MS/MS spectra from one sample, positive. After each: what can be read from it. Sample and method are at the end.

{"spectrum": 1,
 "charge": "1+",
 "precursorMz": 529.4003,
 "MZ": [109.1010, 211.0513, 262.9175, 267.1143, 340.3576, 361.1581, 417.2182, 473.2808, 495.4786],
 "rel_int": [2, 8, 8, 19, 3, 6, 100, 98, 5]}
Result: Composition C32H53N2O4+; not identified further. This ion alone may not settle the call. Some main peaks are unassigned, so the spectrum may be mixed. Retention 1894 s.

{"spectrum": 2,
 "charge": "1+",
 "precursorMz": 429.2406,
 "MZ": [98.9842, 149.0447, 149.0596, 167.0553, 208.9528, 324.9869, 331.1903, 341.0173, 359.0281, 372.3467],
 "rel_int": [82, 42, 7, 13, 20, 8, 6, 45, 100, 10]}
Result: Likely siloxane background ion. Retention 1951 s.

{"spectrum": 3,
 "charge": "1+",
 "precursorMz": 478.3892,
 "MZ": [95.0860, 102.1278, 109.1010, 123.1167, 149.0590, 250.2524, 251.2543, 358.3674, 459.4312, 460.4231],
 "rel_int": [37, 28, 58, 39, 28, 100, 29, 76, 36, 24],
 "assignment": ["C7H11+", "C6H16N+", "C8H13+", "C9H15+", "C9H9O2+", "C17H32N+", "", "C22H48NO2+", "", ""]}
Result: Tentative composition C29H52NO4+. Retention 1931 s.

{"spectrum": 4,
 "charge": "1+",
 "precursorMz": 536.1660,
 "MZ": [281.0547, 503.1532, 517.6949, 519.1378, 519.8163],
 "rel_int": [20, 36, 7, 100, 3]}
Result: Likely siloxane background ion. A better scan would help confirm this. Retention 2001 s.

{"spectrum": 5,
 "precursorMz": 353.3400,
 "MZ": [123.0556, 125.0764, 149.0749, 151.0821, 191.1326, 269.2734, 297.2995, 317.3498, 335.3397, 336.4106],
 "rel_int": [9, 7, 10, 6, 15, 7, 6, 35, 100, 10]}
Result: Composition C23H45O2+; not identified further. A better scan would help confirm this. Some main peaks are unassigned, so the spectrum may be mixed. Retention 2041 s.

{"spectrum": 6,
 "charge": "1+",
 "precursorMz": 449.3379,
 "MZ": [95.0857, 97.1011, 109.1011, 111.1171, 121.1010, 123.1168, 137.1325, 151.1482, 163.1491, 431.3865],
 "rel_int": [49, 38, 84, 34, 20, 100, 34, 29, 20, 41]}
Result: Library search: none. Tentative formulas, best first: C26H45N2O4+ 0.46. Low-mass fragments fit 163.1491 C12H19+, 151.1482 C11H19+, 137.1325 C10H17+, 123.1168 C9H15+, 121.1010 C9H13+, 111.1171 C8H15+, 109.1011 C8H13+, 97.1011 C7H13+, 95.0857 C7H11+. Retention 1991 s.

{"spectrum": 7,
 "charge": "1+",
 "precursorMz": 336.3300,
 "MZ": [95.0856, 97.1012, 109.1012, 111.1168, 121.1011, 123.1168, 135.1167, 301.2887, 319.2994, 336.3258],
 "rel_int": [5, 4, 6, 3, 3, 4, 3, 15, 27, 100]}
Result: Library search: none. No formula scored well. Low-mass fragments fit 135.1167 C10H15+, 123.1168 C9H15+, 121.1011 C9H13+, 111.1168 C8H15+, 109.1012 C8H13+, 97.1012 C7H13+, 95.0856 C7H11+. Retention 1979 s.

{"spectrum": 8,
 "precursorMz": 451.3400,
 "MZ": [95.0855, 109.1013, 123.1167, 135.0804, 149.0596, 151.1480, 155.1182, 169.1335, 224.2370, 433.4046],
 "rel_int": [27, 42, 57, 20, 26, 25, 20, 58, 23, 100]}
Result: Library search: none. No formula scored well. Low-mass fragments fit 151.1480 C11H19+, 123.1167 C9H15+, 109.1013 C8H13+, 95.0855 C7H11+. Retention 1954 s.

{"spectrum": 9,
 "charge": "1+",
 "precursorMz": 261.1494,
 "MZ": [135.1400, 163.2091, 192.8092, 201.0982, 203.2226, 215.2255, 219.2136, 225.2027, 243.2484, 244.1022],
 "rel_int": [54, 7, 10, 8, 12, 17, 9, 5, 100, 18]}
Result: Composition C16H21O3+; not identified further. A better scan would help confirm this. Some main peaks are unassigned, so the spectrum may be mixed. Retention 1943 s.

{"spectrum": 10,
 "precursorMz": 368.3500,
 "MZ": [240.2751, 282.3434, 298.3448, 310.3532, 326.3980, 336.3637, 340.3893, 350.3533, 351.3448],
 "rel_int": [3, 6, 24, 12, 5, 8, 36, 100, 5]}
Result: Tentative composition C23H46NO2+. A better scan would help confirm this. Some main peaks are unassigned, so the spectrum may be mixed. Retention 2016 s.

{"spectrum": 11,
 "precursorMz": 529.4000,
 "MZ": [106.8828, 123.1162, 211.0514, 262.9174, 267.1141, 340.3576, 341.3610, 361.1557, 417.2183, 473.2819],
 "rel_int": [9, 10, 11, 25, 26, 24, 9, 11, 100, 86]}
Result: Tentative composition C32H53N2O4+. A better scan would help confirm this. Some main peaks are unassigned, so the spectrum may be mixed. Retention 1961 s.

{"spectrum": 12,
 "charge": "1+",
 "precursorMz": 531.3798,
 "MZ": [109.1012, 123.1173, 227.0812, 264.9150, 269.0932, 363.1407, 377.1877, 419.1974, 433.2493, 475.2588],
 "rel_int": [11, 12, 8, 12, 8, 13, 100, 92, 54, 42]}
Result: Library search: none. No formula scored well. Low-mass fragments fit 123.1173 C9H15+, 109.1012 C8H13+. Retention 2041 s.

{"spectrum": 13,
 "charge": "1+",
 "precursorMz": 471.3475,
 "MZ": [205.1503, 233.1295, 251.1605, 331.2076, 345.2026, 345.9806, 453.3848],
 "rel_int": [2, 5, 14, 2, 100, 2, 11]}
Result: Composition C30H47O4+; not identified further. A better scan would help confirm this. Retention 1890 s.

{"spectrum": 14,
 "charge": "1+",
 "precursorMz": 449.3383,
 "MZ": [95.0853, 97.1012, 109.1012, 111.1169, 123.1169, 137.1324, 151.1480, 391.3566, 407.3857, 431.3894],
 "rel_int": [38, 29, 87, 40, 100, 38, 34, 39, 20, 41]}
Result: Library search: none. No formula scored well. Low-mass fragments fit 151.1480 C11H19+, 137.1324 C10H17+, 123.1169 C9H15+, 111.1169 C8H15+, 109.1012 C8H13+, 97.1012 C7H13+, 95.0853 C7H11+. Retention 1926 s.

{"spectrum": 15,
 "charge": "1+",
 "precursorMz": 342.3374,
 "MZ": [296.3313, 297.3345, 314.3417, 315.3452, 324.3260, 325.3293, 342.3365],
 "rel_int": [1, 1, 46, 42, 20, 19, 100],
 "assignment": ["", "", "C20H44NO+ loss of CO", "", "C21H42NO+ loss of H2O", "", "C21H44NO2+ (precursor)"]}
Result: Likely formula C21H43NO2 ([M+H]+, ion C21H44NO2+). Retention 1926 s.

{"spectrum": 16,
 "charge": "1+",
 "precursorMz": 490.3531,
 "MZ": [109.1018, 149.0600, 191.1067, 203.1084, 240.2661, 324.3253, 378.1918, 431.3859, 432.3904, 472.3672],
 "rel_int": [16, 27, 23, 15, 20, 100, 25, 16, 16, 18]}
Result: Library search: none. Tentative formulas, best first: C29H48NO5+ 0.33. Low-mass fragments fit 109.1018 C8H13+. Retention 1984 s.

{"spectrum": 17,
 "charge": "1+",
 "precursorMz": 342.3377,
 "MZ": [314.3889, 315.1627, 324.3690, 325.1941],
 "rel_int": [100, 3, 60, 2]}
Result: Tentative composition C21H44NO2+. A better scan would help confirm this. Some main peaks are unassigned, so the spectrum may be mixed. Retention 1940 s.

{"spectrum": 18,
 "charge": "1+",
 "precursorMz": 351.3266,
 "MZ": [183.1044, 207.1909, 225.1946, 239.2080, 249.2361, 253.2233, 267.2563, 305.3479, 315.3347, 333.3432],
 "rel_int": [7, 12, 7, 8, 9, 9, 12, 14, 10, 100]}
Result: Composition C23H43O2+; not identified further. A better scan would help confirm this. Some main peaks are unassigned, so the spectrum may be mixed. Retention 2005 s.

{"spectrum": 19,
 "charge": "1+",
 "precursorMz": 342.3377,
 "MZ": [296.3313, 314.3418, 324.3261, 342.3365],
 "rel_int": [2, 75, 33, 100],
 "assignment": ["", "C20H44NO+ loss of CO", "C21H42NO+ loss of H2O", "C21H44NO2+ (precursor)"]}
Result: Likely formula C21H43NO2 ([M+H]+, ion C21H44NO2+). Retention 1939 s.

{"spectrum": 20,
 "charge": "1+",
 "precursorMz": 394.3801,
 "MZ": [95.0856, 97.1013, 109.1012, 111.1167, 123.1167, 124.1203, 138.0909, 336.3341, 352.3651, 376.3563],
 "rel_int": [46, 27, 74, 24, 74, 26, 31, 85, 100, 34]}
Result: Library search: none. No formula scored well. Low-mass fragments fit 123.1167 C9H15+, 111.1167 C8H15+, 109.1012 C8H13+, 97.1013 C7H13+, 95.0856 C7H11+. Retention 1919 s.

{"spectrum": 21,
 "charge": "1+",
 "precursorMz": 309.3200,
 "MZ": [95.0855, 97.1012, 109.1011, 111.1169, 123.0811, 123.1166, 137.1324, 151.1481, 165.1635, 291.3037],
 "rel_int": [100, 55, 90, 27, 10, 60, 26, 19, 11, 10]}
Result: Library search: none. No formula scored well. Low-mass fragments fit 109.1011 C8H13+, 97.1012 C7H13+, 95.0855 C7H11+. Retention 1988 s.

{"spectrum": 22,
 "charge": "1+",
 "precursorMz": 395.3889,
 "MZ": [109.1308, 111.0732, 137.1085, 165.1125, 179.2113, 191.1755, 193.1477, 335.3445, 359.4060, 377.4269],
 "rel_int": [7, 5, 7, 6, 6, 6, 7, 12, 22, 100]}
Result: Composition C26H51O2+; not identified further. A better scan would help confirm this. Some main peaks are unassigned, so the spectrum may be mixed. Retention 2027 s.

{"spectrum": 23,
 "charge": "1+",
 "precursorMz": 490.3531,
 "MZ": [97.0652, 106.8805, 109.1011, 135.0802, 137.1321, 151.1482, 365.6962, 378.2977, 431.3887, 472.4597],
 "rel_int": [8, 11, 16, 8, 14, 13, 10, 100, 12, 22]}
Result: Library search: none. Tentative formulas, best first: C29H48NO5+ 0.43. Low-mass fragments fit 151.1482 C11H19+, 137.1321 C10H17+, 109.1011 C8H13+. Retention 2047 s.

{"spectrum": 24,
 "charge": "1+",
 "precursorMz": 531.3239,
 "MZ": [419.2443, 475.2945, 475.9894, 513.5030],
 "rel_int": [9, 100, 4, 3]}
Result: Tentative composition C34H39N6+. A better scan would help confirm this. Retention 1958 s.

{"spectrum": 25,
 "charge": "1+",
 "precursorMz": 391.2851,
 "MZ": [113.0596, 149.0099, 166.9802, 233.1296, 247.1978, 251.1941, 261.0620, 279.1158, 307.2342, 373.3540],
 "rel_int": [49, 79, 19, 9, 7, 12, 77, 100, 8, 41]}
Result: Tentative composition C24H39O4+. Some main peaks are unassigned, so the spectrum may be mixed. Retention 1910 s.

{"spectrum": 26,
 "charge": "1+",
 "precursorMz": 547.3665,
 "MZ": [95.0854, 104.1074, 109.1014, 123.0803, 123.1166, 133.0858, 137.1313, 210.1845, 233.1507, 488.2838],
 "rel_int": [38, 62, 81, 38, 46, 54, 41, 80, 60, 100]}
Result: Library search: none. No formula scored well. Low-mass fragments fit 123.1166 C9H15+, 109.1014 C8H13+, 104.1074 C5H14NO+, 95.0854 C7H11+. Retention 1881 s.

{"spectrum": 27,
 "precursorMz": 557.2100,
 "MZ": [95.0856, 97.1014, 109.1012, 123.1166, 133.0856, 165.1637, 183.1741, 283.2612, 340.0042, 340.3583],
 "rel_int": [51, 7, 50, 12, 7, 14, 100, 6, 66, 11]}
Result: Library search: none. No formula scored well. Low-mass fragments fit 165.1637 C12H21+, 123.1166 C9H15+, 109.1012 C8H13+, 97.1014 C7H13+, 95.0856 C7H11+. Retention 1900 s.

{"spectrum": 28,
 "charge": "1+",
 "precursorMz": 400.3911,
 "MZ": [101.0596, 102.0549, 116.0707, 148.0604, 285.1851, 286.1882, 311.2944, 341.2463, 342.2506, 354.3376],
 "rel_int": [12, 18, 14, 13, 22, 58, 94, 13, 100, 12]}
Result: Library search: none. No formula scored well. Low-mass fragments fit 116.0707 C5H10NO2+, 102.0549 C4H8NO2+. Retention 1920 s.

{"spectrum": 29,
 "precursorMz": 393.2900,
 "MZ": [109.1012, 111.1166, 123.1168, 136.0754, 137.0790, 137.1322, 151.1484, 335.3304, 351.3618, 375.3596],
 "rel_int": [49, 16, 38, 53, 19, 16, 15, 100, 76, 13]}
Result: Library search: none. No formula scored well. Low-mass fragments fit 151.1484 C11H19+, 137.1322 C10H17+, 123.1168 C9H15+, 111.1166 C8H15+, 109.1012 C8H13+. Retention 1940 s.

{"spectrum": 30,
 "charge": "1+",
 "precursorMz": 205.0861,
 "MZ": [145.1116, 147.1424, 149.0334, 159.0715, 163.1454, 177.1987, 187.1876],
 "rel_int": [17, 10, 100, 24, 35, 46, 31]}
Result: Composition C12H13O3+; not identified further. A better scan would help confirm this. Some main peaks are unassigned, so the spectrum may be mixed. Retention 2036 s.

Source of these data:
Sample origin: Homo sapiens
Instrument: LTQ Orbitrap Velos
Study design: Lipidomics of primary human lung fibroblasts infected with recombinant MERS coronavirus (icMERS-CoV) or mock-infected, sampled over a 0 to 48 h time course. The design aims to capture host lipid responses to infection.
This injection: time: 36 h; method: lipidomics LC-MS/MS, HSST3 column, positive mode; material: primary lung fibroblasts; treatment: mock infection (control)
Data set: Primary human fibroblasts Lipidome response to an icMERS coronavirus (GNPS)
